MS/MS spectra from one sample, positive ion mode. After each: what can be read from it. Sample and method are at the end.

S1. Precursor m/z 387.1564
144.081 6 C10H10N+
170.083 5
197.107 3
211.123 3
239.118 27 C15H15N2O+
240.125 7
251.154 31 C17H19N2+
267.149 9 C17H19N2O+
268.157 100 C17H20N2O+•
269.164 7 C17H21N2O+
291.149 7 C19H19N2O+ loss of CH4O5
293.165 3
308.128 25 C19H18NO3+ loss of CH5NO3
309.161 7 C19H21N2O2+ loss of CH2O4
311.175 6
327.135 6 C18H19N2O4+ loss of C2H4O2
327.169 6
351.171 8
352.178 3
355.165 30
369.180 71
370.189 44
Interpretation: Tentative composition C20H23N2O6+. This scan alone may not settle the call. Retention 1.9 min.

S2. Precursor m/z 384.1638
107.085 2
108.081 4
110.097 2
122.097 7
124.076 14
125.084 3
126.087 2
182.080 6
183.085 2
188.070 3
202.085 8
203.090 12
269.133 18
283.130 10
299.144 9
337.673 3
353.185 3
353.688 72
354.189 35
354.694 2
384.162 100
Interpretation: Tentative composition C21H23N2O5+. The selected precursor is its M+1 isotope peak. Retention 2.0 min.

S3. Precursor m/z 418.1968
135.081 4
136.076 7 C8H10NO+
138.091 6 C8H12NO+
150.091 18 C9H12NO+
164.070 11 C9H10NO2+
178.086 8 C10H12NO2+
180.101 3
190.050 4 C10H8NO3+
192.102 10 C11H14NO2+
206.081 46 C11H12NO3+
238.107 11 C12H16NO4+
315.133 4
327.134 8 C18H19N2O4+ loss of C3H9NO2
351.133 7
369.144 17 C20H21N2O5+ loss of CH7NO
372.164 5
383.161 7 C21H23N2O5+ loss of H2O + NH3
401.171 100 C21H25N2O6+ loss of NH3
Interpretation: Tentative composition C21H28N3O6+. Retention 2.0 min.

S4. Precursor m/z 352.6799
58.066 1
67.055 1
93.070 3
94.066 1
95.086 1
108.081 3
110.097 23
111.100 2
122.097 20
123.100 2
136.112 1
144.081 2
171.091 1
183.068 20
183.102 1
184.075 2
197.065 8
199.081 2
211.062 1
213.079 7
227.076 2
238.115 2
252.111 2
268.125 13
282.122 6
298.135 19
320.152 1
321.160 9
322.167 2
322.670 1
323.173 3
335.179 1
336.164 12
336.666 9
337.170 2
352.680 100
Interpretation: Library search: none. No formula scored well. Low-mass fragments fit 144.081 C10H10N+, 122.097 C8H12N+, 110.097 C7H12N+, 108.081 C7H10N+, 93.070 C7H9+, 58.066 C3H8N+. Retention 1.9 min.

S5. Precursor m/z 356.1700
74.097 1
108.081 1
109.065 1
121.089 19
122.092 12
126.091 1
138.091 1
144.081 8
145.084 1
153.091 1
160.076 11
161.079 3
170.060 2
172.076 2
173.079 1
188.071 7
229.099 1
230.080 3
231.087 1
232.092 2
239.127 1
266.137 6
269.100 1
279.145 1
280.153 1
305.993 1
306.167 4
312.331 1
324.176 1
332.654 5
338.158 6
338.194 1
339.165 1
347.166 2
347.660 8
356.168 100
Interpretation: Tentative composition C20H23N2O4+. The selected precursor is its M+1 isotope peak. Retention 1.9 min.

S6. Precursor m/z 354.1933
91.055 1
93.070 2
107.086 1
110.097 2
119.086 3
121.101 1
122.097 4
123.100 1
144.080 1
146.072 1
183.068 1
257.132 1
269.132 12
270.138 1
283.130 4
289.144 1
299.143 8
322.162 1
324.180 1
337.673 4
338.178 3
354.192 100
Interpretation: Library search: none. No formula scored well. Low-mass fragments fit 122.097 C8H12N+, 121.101 C9H13+, 119.086 C9H11+, 110.097 C7H12N+, 107.086 C8H11+, 93.070 C7H9+, 91.055 C7H7+. Retention 2.0 min.

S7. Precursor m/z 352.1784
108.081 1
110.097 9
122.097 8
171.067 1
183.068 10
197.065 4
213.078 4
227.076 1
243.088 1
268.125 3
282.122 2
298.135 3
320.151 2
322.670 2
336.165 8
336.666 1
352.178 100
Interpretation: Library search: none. No formula scored well. Low-mass fragments fit 122.097 C8H12N+, 110.097 C7H12N+, 108.081 C7H10N+. Retention 1.9 min.

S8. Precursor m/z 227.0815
167.060 8 C11H7N2+ loss of C2H4O2
185.071 100 C11H9N2O+ loss of C2H2O
213.066 45 C12H9N2O2+ loss of CH2
227.081 79 C13H11N2O2+ precursor
Interpretation: Tentatively methyl 9H-pyrido[3,4-b]indole-3-carboxylate, COC(=O)c1cc2c(cn1)[nH]c1ccccc12 (C13H10N2O2, [M+H]+). Retention 1.9 min.
Structure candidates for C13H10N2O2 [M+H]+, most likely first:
methyl 9H-pyrido[3,4-b]indole-3-carboxylate, COC(=O)c1cc2c(cn1)[nH]c1ccccc12 (63%)
COC(=O)c1nccc2c1[nH]c1ccccc12 (12%)
something else (25%)

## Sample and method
Source: Tabernaemontana bovina
Acquired on: Q Exactive
Study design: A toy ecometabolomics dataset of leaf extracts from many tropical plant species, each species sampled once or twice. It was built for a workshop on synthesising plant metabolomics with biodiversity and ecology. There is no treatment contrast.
Preparation in this study: Leaves extracted with 100% ethyl acetate, C18 solid phase extraction, reverse phase C18 LC-MS on Q Exactive, positive electrospray ionization.
Extract: ethyl acetate (100%)
Material: leaves
Method: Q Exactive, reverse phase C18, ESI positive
Project: sdiv ecometabolomics toydataset
MassIVE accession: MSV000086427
